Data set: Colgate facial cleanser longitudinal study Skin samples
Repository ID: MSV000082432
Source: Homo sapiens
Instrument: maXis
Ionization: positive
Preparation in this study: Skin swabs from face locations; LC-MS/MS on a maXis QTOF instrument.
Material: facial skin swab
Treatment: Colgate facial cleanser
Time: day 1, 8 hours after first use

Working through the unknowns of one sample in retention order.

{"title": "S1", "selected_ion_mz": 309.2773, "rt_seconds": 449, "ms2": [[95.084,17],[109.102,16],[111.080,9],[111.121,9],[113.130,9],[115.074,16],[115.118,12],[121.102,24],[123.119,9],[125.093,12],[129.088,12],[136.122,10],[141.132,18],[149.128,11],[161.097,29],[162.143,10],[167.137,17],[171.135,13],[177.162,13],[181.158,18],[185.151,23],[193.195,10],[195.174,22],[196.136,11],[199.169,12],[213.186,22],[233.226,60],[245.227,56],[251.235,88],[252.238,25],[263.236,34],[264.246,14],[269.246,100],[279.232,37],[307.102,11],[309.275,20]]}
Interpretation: A weak lead: FA 18:2 ethyl ester, C20H36O2, [M+H]+.
Annotated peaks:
  309.275: C20H37O2+ (precursor)
  279.232: C18H31O2+ loss of C2H6
  269.246: C17H33O2+ loss of C3H4
  263.236: C18H31O+ loss of C2H6O
  251.235: C17H31O+ loss of C3H6O
  245.227: C18H29+ loss of C2H8O2
  233.226: C17H29+ loss of C3H8O2
  199.169: C12H23O2+
  195.174: C13H23O+
  193.195: C14H25+
  181.158: C12H21O+
  121.102: C9H13+
  115.074: C6H11O2+
  111.080: C7H11O+
  109.102: C8H13+
  95.084: C7H11+

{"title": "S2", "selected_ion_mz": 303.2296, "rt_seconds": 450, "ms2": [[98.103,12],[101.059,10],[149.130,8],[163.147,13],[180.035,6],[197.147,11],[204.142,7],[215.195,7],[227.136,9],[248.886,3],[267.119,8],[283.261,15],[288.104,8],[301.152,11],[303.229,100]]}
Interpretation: Ion formula probably C20H31O2+. A better scan would help confirm this.

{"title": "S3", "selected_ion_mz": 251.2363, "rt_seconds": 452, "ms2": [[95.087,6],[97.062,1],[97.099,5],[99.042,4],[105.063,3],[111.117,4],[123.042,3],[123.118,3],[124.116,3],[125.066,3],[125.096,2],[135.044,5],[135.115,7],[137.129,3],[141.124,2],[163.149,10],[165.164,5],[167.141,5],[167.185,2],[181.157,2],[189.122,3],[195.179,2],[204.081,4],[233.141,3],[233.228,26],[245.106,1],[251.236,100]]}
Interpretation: Ion formula probably C17H31O+. A better scan would help confirm this.

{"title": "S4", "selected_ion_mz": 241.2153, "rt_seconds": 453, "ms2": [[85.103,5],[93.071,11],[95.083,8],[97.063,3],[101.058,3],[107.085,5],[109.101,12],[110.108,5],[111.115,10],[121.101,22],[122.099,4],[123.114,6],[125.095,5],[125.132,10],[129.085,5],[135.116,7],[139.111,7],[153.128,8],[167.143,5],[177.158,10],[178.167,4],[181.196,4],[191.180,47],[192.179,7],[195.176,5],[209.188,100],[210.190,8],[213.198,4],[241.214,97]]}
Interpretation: Ion formula probably C15H29O2+. A better scan would help confirm this.
Annotated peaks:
  241.214: C15H29O2+ (precursor)
  209.188: C14H25O+ loss of CH4O
  191.180: C14H23+ loss of CH6O2
  167.143: C11H19O+ loss of C4H10O
  153.128: C10H17O+ loss of C5H12O
  139.111: C9H15O+
  125.132: C9H17+
  125.095: C8H13O+
  121.101: C9H13+
  111.115: C8H15+
  109.101: C8H13+
  107.085: C8H11+
  93.071: C7H9+

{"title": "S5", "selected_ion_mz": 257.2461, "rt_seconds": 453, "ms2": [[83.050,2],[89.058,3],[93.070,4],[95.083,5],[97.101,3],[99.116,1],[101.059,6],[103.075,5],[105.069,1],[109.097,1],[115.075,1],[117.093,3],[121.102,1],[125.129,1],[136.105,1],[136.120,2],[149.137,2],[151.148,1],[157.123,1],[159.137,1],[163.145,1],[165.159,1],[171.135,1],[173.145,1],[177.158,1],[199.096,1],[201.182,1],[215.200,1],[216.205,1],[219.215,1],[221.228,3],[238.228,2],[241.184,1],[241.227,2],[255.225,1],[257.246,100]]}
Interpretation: A weak lead: FA 15:0 methyl ester, C16H32O2, [M+H]+.

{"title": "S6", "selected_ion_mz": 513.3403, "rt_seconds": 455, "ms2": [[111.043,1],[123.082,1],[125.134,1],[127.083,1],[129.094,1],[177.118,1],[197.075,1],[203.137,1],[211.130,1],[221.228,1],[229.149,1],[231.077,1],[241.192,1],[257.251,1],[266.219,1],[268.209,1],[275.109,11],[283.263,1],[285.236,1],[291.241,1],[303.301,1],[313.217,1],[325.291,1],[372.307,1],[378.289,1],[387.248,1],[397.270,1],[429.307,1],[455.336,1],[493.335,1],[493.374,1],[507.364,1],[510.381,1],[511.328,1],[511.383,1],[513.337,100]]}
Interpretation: Ion formula probably C27H46N4NaO4+.
Annotated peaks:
  513.337: C27H46N4NaO4+ (precursor)
  387.248: C22H36NaO4+
  325.291: C16H38N4NaO+
  313.217: C21H29O2+
  283.263: C18H35O2+
  275.109: C11H16N4NaO3+
  266.219: C13H29N3NaO+
  211.130: C10H20NaO3+
  127.083: C4H12N2NaO+
  111.043: C6H7O2+

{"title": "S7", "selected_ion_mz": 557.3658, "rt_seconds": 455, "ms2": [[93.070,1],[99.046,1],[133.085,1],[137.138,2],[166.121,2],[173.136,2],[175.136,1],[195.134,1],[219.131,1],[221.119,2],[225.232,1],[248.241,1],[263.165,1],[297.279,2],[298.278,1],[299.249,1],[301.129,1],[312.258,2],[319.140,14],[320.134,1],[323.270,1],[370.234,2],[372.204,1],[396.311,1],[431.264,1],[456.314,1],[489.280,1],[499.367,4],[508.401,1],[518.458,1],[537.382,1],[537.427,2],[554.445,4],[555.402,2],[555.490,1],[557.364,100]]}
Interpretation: Composition C28H54NaO9+; not identified further. A better scan would help confirm this.

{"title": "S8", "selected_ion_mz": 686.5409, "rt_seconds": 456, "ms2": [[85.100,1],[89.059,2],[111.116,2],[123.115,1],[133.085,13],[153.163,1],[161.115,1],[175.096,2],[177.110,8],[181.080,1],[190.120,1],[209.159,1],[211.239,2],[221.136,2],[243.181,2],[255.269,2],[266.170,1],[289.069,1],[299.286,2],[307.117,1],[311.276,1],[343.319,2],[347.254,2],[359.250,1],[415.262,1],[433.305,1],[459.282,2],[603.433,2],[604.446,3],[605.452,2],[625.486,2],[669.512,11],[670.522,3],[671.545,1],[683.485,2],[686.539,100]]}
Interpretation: Ion formula probably C35H76NO11+.
Chance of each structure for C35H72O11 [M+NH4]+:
  CCCCCCCCCCCCCCCOCCOCCOCCOCCOCCOCCOCCOCCOCCOCCO: 10%
  other: 90%
Annotated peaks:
  686.539: C35H76NO11+ (precursor)
  669.512: C35H73O11+ loss of NH3
  625.486: C33H69O10+ loss of C2H7NO
  459.282: C20H43O11+
  343.319: C21H43O3+
  255.269: C17H35O+
  221.136: C10H21O5+
  175.096: C8H15O4+
  153.163: C11H21+
  133.085: C6H13O3+
  111.116: C8H15+
  89.059: C4H9O2+
  85.100: C6H13+

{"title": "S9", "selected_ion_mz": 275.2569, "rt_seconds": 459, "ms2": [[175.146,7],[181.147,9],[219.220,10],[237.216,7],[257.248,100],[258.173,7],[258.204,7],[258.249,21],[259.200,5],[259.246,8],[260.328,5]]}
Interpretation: Ion formula probably C16H35O3+. A better scan would help confirm this.
Annotated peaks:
  257.248: C16H33O2+ loss of H2O

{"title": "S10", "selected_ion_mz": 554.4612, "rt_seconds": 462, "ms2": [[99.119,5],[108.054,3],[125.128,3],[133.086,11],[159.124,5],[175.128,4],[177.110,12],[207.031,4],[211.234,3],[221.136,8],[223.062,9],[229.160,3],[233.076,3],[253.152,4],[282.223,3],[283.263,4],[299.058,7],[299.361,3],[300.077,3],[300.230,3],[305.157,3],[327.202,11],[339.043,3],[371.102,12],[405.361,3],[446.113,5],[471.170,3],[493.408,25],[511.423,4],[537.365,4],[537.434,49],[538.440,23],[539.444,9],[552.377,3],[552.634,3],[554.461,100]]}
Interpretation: [M+NH4]+ of C29H60O8; a weak lead is CCCCCCCCCCCCCCCOCCOCCOCCOCCOCCOCCOCCO or something close to it. Likely class: Organooxygen compounds. A better scan would help confirm this.
Chance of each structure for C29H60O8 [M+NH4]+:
  CCCCCCCCCCCCCCCOCCOCCOCCOCCOCCOCCOCCO: 61%
  other: 39%
Annotated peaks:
  554.461: C29H64NO8+ (precursor)
  537.434: C29H61O8+ loss of NH3
  493.408: C27H57O7+ loss of C2H7NO
  327.202: C14H31O8+
  300.230: C20H30NO+
  283.263: C18H35O2+
  282.223: C20H28N+
  229.160: C16H21O+

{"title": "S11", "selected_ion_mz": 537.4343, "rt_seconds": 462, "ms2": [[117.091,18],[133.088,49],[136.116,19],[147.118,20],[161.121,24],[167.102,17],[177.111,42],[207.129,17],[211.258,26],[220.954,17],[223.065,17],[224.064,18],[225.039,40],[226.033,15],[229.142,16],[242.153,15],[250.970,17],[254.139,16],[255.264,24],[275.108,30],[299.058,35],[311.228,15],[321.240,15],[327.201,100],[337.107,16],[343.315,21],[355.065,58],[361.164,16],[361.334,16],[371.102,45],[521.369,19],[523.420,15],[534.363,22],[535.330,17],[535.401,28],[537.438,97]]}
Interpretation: Composition C29H61O8+; not identified further. A better scan would help confirm this. Much of the strong signal is not assigned to this ion.

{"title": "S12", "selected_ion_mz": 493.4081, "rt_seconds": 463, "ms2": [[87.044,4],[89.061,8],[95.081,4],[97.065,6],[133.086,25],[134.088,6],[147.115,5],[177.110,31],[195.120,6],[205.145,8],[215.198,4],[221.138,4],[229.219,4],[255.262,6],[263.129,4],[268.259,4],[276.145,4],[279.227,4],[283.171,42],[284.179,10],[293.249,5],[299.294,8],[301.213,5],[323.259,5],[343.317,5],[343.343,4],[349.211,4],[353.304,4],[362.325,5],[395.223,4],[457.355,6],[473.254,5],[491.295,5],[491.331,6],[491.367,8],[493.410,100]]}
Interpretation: Ion formula probably C27H57O7+.

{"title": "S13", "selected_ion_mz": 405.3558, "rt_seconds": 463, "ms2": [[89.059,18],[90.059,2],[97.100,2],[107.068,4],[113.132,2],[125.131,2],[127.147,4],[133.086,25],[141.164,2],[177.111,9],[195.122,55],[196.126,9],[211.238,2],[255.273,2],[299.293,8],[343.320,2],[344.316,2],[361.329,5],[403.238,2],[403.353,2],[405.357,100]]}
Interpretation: [M+H]+ of C23H48O5; a weak lead is 2-[2-[2-(2-pentadecoxyethoxy)ethoxy]ethoxy]ethanol, CCCCCCCCCCCCCCCOCCOCCOCCOCCO or something close to it. Likely class: Organooxygen compounds.
Chance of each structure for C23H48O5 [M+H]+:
  2-[2-[2-(2-pentadecoxyethoxy)ethoxy]ethoxy]ethanol, CCCCCCCCCCCCCCCOCCOCCOCCOCCO: 64%
  other: 36%
Annotated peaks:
  361.329: C21H45O4+ loss of C2H4O
  299.293: C19H39O2+
  195.122: C8H19O5+
  127.147: C9H19+

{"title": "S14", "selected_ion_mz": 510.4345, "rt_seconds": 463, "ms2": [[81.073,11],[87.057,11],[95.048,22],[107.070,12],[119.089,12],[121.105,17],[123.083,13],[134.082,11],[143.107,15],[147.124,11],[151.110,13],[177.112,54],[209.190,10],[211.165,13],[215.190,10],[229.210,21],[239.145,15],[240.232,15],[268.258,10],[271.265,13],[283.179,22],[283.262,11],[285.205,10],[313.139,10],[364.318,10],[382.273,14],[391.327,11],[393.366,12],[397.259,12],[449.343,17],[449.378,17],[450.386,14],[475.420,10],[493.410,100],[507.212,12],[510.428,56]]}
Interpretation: Losses from the precursor: NH3 to 493.410. Fragments with one fitting formula: 147.124 C5H15N4O+, 143.107 C8H15O2+, 107.070 C4H11O3+. No formula scored well. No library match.

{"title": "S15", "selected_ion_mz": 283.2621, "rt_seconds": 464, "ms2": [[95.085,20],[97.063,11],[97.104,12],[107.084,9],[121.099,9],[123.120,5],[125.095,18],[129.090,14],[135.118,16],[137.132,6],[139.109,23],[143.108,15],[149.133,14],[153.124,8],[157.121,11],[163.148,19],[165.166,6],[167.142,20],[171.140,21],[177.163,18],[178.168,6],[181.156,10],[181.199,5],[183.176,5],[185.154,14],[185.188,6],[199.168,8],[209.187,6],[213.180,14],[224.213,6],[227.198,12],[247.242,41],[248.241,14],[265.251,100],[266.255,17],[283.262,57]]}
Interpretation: Composition C18H35O2+; not identified further. A better scan would help confirm this.
Annotated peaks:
  283.262: C18H35O2+ (precursor)
  265.251: C18H33O+ loss of H2O
  247.242: C18H31+ loss of 2 H2O
  199.168: C12H23O2+ loss of C6H12
  185.188: C12H25O+ loss of C6H10O
  185.154: C11H21O2+ loss of C7H14
  167.142: C11H19O+
  157.121: C9H17O2+
  149.133: C11H17+
  137.132: C10H17+
  129.090: C7H13O2+
  125.095: C8H13O+
  107.084: C8H11+
  95.085: C7H11+
